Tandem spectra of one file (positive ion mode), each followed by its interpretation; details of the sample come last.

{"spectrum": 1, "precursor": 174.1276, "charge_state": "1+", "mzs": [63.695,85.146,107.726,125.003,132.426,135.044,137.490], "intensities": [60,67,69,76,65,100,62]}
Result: Tentative composition C12H16N+. This ion alone may not settle the call. Much of the strong signal is not assigned to this ion. Retention 2.8 min.

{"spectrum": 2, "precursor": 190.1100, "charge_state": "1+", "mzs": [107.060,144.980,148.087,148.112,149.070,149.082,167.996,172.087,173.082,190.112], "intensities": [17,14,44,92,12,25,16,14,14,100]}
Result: No confident match or formula. Retention 11.9 min.

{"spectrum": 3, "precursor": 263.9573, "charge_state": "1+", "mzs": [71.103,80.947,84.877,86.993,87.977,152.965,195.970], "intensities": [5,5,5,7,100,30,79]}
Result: Reads as inorganic or metal-containing ion. Estimated probability 0.80. Retention 8.6 min.

{"spectrum": 4, "precursor": 593.5975, "charge_state": "1+", "mzs": [68.009,76.945,286.235,309.325,310.309,311.312,327.336,336.930], "intensities": [2,3,3,22,100,4,23,3], "ion": ["","","","","C20H40NO+","","C20H43N2O+",""]}
Result: [M+H]+ of C38H76N2O2; probably CCCCCCCCCCCCCCCCCC(=O)NCCNC(=O)CCCCCCCCCCCCCCCCC or a near isomer. Class: Fatty Acyls. Estimated probability 0.75. Retention 7.9 min.
Candidates for C38H76N2O2 [M+H]+, with the chance of each: CCCCCCCCCCCCCCCCCC(=O)NCCNC(=O)CCCCCCCCCCCCCCCCC, p=75%; none of these, p=25%

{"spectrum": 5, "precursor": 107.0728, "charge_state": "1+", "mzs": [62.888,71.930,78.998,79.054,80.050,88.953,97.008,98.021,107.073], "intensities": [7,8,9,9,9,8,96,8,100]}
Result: Not annotated. Retention 2.8 min.

{"spectrum": 6, "precursor": 593.5975, "charge_state": "1+", "mzs": [309.327,310.309,311.317,327.337,334.316,463.153,472.111,558.863], "intensities": [37,100,7,25,7,7,7,8], "ion": ["C20H41N2+","C20H40NO+","","C20H43N2O+","","","",""]}
Result: [M+H]+ of C38H76N2O2; probably CCCCCCCCCCCCCCCCCC(=O)NCCNC(=O)CCCCCCCCCCCCCCCCC or a near isomer. Class: Fatty Acyls. Estimated probability 0.74. Retention 7.4 min.
Candidates for C38H76N2O2 [M+H]+, with the chance of each: CCCCCCCCCCCCCCCCCC(=O)NCCNC(=O)CCCCCCCCCCCCCCCCC, p=74%; none of these, p=26%

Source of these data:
MS platform: Q Exactive
Study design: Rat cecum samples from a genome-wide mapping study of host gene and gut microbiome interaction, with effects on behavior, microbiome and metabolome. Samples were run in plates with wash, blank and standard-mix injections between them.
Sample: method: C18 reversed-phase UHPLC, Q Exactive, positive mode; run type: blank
Project: SEED - Rat Cecum
